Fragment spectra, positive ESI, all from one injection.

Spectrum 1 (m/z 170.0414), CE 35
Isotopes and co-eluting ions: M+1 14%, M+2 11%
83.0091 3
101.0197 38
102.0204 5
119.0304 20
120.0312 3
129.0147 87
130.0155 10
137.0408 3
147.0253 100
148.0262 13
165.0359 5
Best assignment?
Likely magnesium adduct ion: MgC4H8N3O3+. RT 0.6 min.

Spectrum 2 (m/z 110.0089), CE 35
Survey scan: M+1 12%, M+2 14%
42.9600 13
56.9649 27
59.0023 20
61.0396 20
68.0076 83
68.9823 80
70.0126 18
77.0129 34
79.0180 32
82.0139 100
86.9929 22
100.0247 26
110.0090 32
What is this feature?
Losses from the precursor: CO to 82.0139. RT 0.7 min.

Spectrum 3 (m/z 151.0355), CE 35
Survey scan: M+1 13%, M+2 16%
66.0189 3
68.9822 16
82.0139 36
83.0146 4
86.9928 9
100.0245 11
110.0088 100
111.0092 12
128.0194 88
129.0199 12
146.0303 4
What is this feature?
Likely magnesium adduct ion: MgC5H7N2O2+. This scan alone may not settle the call. RT 0.7 min.

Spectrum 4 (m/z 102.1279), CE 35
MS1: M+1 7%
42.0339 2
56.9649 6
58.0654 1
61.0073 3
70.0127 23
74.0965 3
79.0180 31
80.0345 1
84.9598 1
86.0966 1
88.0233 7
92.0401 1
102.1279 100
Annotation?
The ion is C6H16N+. This scan alone may not settle the call. RT 0.7 min.

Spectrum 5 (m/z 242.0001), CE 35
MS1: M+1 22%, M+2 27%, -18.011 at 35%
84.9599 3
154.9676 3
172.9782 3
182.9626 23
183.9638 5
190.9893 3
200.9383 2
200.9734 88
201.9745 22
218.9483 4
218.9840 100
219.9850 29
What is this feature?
Reads as inorganic or metal-containing ion. RT 0.7 min.

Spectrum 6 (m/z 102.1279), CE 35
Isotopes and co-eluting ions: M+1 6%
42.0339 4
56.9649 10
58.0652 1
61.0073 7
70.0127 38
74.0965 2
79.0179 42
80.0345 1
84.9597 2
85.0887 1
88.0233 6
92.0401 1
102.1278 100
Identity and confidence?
The ion is C6H16N+. This scan alone may not settle the call. RT 0.7 min.

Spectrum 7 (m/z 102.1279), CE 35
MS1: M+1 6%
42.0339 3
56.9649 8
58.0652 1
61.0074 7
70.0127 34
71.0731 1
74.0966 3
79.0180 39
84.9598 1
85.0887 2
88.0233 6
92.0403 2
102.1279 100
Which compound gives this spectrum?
The ion is C6H16N+. This scan alone may not settle the call. RT 0.6 min.

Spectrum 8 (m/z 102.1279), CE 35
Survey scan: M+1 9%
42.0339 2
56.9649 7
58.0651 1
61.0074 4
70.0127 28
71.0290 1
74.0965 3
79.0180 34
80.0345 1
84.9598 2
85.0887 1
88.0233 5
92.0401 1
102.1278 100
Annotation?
The ion is C6H16N+. This scan alone may not settle the call. RT 0.7 min.

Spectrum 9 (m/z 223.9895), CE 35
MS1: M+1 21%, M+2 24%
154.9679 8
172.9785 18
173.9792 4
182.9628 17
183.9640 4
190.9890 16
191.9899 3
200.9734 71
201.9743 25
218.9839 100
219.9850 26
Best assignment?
Reads as inorganic or metal-containing ion. RT 0.7 min.

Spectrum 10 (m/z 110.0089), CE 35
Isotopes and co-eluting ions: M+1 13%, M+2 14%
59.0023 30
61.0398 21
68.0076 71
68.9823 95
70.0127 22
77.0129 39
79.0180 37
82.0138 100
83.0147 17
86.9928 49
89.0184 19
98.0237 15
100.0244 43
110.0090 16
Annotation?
Losses from the precursor: CO to 82.0138. RT 0.6 min.

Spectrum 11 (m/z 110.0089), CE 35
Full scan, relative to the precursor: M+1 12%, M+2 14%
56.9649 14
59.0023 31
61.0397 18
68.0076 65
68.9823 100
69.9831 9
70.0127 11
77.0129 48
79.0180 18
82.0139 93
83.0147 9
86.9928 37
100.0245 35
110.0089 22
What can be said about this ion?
Losses from the precursor: CO to 82.0139. RT 0.6 min.

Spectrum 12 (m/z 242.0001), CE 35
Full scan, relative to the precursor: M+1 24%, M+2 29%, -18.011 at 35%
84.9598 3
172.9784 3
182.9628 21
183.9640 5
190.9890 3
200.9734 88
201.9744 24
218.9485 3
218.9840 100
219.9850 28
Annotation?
Reads as inorganic or metal-containing ion. RT 0.6 min.

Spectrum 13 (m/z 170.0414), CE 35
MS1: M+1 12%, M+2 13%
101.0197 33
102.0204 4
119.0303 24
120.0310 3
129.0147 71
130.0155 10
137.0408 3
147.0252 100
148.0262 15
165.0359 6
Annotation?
Likely magnesium adduct ion: MgC4H8N3O3+. RT 0.6 min.

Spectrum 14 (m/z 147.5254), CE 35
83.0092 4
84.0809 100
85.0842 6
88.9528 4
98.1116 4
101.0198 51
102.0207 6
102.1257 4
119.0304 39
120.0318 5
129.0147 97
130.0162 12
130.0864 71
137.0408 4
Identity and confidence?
Unassigned. RT 0.7 min.

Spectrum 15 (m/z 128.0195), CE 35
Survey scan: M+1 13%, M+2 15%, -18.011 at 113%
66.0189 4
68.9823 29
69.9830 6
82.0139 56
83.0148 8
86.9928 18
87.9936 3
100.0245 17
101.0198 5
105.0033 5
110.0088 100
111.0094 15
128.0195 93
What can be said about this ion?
Likely magnesium adduct ion: MgC3H6NO3+. RT 0.6 min.

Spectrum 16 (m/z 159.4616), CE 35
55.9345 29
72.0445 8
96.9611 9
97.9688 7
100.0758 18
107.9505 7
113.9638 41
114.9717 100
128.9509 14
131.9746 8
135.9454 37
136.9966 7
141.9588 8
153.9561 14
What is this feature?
Reads as inorganic or metal-containing ion. RT 0.6 min.

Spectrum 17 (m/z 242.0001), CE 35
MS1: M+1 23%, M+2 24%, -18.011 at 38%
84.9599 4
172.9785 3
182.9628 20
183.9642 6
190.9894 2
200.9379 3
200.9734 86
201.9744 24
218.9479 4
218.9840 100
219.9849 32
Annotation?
Reads as inorganic or metal-containing ion. RT 0.7 min.

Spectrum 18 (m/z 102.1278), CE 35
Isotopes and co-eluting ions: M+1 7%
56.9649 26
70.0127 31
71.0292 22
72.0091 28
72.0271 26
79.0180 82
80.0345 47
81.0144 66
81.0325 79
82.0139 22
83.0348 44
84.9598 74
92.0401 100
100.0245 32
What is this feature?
The ion is C6H16N+. This scan alone may not settle the call. Much of the strong signal is not assigned to this ion. RT 0.6 min.

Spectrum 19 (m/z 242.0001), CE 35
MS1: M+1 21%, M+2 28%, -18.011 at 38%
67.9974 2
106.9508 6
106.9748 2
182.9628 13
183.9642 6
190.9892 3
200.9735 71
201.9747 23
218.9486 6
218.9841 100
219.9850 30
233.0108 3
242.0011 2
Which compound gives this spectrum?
Reads as inorganic or metal-containing ion. RT 0.7 min.

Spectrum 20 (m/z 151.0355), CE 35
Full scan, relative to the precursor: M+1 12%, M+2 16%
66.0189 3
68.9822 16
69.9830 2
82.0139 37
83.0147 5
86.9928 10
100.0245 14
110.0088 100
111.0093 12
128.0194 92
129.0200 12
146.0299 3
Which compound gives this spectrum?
Likely magnesium adduct ion: MgC5H7N2O2+. This scan alone may not settle the call. RT 0.6 min.

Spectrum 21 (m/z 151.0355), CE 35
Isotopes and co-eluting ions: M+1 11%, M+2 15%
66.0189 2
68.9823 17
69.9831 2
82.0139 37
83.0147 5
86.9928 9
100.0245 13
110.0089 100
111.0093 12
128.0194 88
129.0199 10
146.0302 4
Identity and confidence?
Likely magnesium adduct ion: MgC5H7N2O2+. This scan alone may not settle the call. RT 0.6 min.

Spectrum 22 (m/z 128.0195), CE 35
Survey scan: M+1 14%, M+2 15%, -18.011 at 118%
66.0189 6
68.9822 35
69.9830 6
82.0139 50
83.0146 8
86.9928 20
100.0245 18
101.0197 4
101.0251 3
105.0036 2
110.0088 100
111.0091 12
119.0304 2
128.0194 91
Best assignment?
Likely magnesium adduct ion: MgC3H6NO3+. RT 0.7 min.

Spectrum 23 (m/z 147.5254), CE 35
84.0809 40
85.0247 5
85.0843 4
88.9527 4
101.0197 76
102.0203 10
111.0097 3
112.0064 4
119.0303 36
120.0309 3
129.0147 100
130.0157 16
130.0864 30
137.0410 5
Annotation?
Unassigned. RT 0.7 min.

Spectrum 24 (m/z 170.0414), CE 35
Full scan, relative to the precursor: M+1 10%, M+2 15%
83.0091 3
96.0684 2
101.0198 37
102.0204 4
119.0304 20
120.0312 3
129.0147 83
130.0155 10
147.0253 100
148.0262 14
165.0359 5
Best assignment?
Likely magnesium adduct ion: MgC4H8N3O3+. RT 0.7 min.

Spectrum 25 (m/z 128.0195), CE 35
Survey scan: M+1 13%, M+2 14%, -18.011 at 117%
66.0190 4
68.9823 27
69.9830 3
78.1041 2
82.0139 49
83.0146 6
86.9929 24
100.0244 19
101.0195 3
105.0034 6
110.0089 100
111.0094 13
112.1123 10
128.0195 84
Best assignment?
Likely magnesium adduct ion: MgC3H6NO3+. RT 0.7 min.

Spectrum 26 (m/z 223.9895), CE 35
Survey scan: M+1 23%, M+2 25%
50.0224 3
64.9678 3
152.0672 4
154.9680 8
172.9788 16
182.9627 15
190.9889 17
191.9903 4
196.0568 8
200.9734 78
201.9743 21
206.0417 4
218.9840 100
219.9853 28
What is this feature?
Reads as inorganic or metal-containing ion. RT 0.7 min.

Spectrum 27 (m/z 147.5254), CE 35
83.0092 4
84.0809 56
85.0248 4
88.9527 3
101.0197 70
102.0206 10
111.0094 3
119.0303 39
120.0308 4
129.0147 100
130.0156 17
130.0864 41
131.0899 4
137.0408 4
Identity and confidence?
Unassigned. RT 0.7 min.

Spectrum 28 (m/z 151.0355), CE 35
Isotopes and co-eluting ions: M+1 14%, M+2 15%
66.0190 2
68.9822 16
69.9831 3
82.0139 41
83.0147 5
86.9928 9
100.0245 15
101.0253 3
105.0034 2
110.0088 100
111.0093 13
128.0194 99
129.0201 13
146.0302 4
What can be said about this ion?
Likely magnesium adduct ion: MgC5H7N2O2+. This scan alone may not settle the call. RT 0.7 min.

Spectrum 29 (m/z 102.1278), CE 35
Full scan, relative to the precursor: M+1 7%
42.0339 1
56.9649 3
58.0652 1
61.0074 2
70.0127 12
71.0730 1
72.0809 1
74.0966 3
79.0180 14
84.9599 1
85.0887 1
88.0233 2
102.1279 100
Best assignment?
Losses from the precursor: C2H4 to 74.0966. The ion is C6H16N+. This scan alone may not settle the call. RT 0.6 min.

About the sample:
Instrument: Thermo Orbitrap Exploris 480
Study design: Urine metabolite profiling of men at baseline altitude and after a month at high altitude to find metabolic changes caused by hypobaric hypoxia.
Run details: run type: pooled QC; material: Urine; chromatography: Reversed phase; ACQUITY UPLC HSS C18 (100 x 2.1mm,1.8um); sample source: Solvent Mixture
Dataset: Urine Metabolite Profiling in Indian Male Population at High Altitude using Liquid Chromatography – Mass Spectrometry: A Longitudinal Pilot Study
